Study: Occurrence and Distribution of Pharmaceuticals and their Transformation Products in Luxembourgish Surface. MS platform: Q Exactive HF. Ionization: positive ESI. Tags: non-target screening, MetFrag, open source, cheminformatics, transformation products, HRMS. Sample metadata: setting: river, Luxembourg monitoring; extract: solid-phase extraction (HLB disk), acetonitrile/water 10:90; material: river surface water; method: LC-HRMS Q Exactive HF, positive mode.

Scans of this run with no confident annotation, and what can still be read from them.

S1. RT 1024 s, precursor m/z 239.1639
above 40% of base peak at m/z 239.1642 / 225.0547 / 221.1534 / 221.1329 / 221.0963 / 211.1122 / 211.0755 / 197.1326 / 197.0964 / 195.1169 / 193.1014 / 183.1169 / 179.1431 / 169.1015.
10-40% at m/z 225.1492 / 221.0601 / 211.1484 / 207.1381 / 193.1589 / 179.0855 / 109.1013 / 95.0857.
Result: Composition C14H23O3+; not identified further. A better scan would help confirm this.

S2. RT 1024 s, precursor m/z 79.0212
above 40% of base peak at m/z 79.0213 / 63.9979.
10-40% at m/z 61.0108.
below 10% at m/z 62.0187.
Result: [M+H]+ of C2H6OS: Dimethyl sulfoxide, C[S+](C)[O-].
Possible structures for C2H6OS [M+H]+ (probability): Dimethyl sulfoxide, C[S+](C)[O-]: 0.90 | none of these: 0.10
Fragment ions: 61.0108 C2H5S+ (loss of H2O) | 79.0213 precursor

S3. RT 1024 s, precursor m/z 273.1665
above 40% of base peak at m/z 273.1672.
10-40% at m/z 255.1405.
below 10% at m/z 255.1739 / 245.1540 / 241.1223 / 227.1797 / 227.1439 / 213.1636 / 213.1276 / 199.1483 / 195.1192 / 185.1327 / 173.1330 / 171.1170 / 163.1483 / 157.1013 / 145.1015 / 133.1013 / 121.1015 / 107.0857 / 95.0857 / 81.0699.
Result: Fragments with one fitting formula: 173.1330 C13H17+, 171.1170 C13H15+, 163.1483 C12H19+, 157.1013 C12H13+, 145.1015 C11H13+, 133.1013 C10H13+, 121.1015 C9H13+, 107.0857 C8H11+, 95.0857 C7H11+, 81.0699 C6H9+.
